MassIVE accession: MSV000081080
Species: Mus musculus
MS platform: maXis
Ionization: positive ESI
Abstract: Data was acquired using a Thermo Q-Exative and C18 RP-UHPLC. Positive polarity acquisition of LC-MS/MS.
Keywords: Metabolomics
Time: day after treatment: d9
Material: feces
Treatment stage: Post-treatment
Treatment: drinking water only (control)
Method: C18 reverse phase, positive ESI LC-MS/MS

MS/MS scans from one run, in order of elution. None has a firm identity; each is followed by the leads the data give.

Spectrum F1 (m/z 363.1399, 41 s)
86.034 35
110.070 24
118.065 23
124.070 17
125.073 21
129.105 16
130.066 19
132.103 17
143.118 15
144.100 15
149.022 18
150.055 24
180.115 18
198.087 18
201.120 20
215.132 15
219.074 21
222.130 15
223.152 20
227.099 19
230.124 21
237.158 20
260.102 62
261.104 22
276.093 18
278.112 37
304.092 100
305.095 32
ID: Low-mass fragments fit 143.118 C7H15N2O+, 132.103 C6H14NO2+, 130.066 C9H8N+, 118.065 C8H8N+, 110.070 C5H8N3+.

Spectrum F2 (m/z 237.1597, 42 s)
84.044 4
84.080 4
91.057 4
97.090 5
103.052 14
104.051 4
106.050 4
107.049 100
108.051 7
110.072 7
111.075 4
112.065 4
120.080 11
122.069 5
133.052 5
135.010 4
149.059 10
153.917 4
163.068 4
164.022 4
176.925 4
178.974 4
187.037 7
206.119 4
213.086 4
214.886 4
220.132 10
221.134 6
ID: Fragments: 220.132 C13H18NO2+, 120.080 C8H10N+, 107.049 C7H7O+. Tentative composition C13H21N2O2+.

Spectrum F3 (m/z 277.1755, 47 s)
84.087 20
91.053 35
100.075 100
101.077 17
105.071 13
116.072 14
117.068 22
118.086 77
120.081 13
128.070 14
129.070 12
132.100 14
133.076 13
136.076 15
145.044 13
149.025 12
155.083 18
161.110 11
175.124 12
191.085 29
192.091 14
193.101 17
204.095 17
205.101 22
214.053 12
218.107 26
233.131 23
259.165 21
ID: Mass differences fit H2O to 259.165. Main product ions: 118.086 C5H12NO2+, 100.075 C5H10NO+. Tentative composition C12H25N2O5+.

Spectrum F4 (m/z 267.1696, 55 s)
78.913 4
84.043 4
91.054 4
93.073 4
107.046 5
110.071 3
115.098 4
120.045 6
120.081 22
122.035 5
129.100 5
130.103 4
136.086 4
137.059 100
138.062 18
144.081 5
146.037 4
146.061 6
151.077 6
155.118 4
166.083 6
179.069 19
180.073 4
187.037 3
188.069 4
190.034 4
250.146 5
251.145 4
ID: Main product ions: 179.069 C10H11O3+, 137.059 C8H9O2+, 120.081 C8H10N+, 120.045 C7H6NO+. Tentatively COc1cc(CCC(=O)NCCCCN)ccc1O (C14H22N2O3, [M+H]+). Class: Phenols.
Chance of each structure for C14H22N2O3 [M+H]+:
  COc1cc(CCC(=O)NCCCCN)ccc1O: 63%
  6-amino-N-[2-(3,4-dihydroxyphenyl)ethyl]hexanamide, NCCCCCC(=O)NCCc1ccc(O)c(O)c1: 5%
  COc1ccc(CCC(=O)NCCCCN)cc1O (in silico): 4%
  something else: 28%

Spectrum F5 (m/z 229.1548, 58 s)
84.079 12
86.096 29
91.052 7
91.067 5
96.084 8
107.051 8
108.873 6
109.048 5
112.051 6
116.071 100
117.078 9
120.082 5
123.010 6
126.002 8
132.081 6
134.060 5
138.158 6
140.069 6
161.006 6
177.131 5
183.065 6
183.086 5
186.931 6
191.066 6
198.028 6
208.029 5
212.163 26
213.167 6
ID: Fragments: 134.060 C8H8NO+, 132.081 C9H10N+, 116.071 C5H10NO2+, 86.096 C5H12N+. C11H21N2O3+; most likely C11H20N2O3 as [M+H]+. No structure assigned. Class: Carboxylic acids and derivatives.
Chance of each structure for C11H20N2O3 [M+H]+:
  H-Ile-Pro-OH, CCC(C)C(N)C(=O)N1CCCC1C(=O)O: 10%
  something else: 90%

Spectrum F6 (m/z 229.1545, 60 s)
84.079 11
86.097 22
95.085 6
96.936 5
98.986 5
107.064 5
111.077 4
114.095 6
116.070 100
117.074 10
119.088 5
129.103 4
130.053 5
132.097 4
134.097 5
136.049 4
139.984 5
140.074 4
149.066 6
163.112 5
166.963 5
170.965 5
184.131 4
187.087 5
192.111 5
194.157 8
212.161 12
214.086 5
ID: Peaks explained: 116.070 C5H10NO2+, 95.085 C7H11+, 86.097 C5H12N+. C11H21N2O3+; most likely C11H20N2O3 as [M+H]+. No structure assigned. Class: Carboxylic acids and derivatives.

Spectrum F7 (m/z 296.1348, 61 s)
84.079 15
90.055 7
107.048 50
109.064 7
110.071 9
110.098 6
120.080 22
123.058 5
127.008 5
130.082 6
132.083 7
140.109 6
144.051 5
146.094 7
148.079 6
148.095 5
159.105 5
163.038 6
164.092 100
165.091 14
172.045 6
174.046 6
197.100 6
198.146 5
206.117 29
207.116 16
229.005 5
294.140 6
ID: Mass differences fit C5H8O4 to 164.092. Tentatively n6-ethyladenosine, CCNc1ncnc2c1ncn2C1OC(CO)C(O)C1O or a related isomer (C12H17N5O4, [M+H]+). A better scan would help confirm this.
Chance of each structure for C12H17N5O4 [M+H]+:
  N6,N6-Dimethyladenosine, CN(C)c1ncnc2c1ncn2C1OC(CO)C(O)C1O: 25%
  n6-ethyladenosine, CCNc1ncnc2c1ncn2C1OC(CO)C(O)C1O: 5%
  2-[6-(dimethylamino)purin-9-yl]oxane-3,4,5-triol, CN(C)c1ncnc2c1ncn2C1OCC(O)C(O)C1O: 4%
  something else: 66%

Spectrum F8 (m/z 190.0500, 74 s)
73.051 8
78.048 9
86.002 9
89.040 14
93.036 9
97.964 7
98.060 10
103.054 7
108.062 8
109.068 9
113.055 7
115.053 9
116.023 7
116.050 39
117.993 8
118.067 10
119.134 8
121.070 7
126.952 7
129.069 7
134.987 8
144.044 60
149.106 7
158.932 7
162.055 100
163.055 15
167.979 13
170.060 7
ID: Mass differences fit CO to 162.055, CH2O2 to 144.044, C2H2O3 to 116.050. Assigned ions: 162.055 C9H8NO2+, 144.044 C9H6NO+, 116.050 C8H6N+, 115.053 C9H7+, 103.054 C8H7+. C10H8NO3+; most likely C10H7NO3 as [M+H]+. No structure assigned.

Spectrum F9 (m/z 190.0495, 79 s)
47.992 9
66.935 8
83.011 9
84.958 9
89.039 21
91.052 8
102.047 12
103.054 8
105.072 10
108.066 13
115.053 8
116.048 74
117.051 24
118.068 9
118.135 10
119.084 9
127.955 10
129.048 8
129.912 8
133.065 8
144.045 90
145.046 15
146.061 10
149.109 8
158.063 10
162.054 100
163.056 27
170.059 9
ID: Mass differences fit CO to 162.054, CO2 to 146.061, CH2O2 to 144.045, C2H2O3 to 116.048. Main product ions: 162.054 C9H8NO2+, 144.045 C9H6NO+, 116.048 C8H6N+, 89.039 C7H5+. C10H8NO3+; most likely C10H7NO3 as [M+H]+. No structure assigned.

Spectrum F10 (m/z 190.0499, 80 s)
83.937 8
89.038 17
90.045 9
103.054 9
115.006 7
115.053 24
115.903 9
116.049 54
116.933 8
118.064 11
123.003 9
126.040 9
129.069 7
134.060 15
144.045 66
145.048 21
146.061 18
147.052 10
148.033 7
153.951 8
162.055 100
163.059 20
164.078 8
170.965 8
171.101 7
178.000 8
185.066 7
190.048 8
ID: Mass differences fit CO to 162.055, CO2 to 146.061, CH2O2 to 144.045, C2H2O3 to 116.049. Peaks explained: 162.055 C9H8NO2+, 144.045 C9H6NO+, 116.049 C8H6N+. C10H8NO3+; most likely C10H7NO3 as [M+H]+. No structure assigned.
Chance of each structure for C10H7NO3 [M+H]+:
  1-oxo-1,2-dihydroisoquinoline-3-carboxylic acid, O=C(O)c1cc2ccccc2c(O)n1: 10%
  8-hydroxy-2-quinolinecarboxylic acid, O=C(O)c1ccc2cccc(O)c2n1: 6%
  something else: 84%

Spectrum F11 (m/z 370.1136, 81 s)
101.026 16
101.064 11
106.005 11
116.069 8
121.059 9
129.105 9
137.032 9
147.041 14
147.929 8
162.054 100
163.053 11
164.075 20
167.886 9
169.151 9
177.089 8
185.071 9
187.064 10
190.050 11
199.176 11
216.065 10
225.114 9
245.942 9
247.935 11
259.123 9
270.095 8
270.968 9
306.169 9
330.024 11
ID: Mass differences fit C6H12O6 to 190.050. Tentative composition C16H20NO9+. A better scan would help confirm this.

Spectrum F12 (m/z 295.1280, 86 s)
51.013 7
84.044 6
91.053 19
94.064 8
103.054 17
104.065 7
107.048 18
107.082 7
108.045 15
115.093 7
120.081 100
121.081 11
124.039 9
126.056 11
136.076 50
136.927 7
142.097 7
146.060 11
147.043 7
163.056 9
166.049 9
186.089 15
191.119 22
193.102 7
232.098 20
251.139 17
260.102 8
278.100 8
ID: Mass differences fit CO2 to 251.139. Fragments: 136.076 C8H10NO+, 120.081 C8H10N+. Tentatively Glutamylphenylalanine, NC(CCC(=O)NC(Cc1ccccc1)C(=O)O)C(=O)O or a related isomer (C14H18N2O5, [M+H]+). Class: Carboxylic acids and derivatives.
Chance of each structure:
  NC(=O)CCC(NC(Cc1ccccc1)C(=O)O)C(=O)O as [M+H]+: 30%
  Glutamylphenylalanine, NC(CCC(=O)NC(Cc1ccccc1)C(=O)O)C(=O)O as [M+H]+: 29%
  CC(=CC(=O)O)C(=O)NC(Cc1ccccc1)C(=O)O as [M+NH4]+: 3%
  something else: 38%

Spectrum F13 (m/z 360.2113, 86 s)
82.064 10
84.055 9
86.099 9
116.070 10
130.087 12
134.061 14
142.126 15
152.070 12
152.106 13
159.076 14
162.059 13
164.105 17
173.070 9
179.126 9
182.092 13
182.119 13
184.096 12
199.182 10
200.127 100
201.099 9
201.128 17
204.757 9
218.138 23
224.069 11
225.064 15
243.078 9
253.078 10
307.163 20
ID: Low-mass fragments fit 130.087 C6H12NO2+, 116.070 C5H10NO2+. Ranked ion formulas (unconfirmed): C16H30N3O6+, score 0.16.

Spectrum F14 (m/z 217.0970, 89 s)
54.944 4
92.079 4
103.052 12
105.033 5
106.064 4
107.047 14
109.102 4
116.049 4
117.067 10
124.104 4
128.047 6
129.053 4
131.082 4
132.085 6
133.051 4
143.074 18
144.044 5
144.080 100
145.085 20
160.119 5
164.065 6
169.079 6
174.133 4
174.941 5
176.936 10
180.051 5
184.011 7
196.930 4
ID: Fragments: 144.080 C10H10N+, 144.044 C9H6NO+, 105.033 C7H5O+. C12H13N2O2+; most likely C12H12N2O2 as [M+H]+. No structure assigned.

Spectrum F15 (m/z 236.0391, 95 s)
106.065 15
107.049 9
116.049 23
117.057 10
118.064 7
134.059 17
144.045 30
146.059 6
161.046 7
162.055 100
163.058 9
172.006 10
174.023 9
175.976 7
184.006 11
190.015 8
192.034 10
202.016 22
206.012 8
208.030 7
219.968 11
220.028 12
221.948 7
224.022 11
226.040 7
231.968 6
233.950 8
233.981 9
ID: Low-mass fragments fit 106.065 C7H8N+.
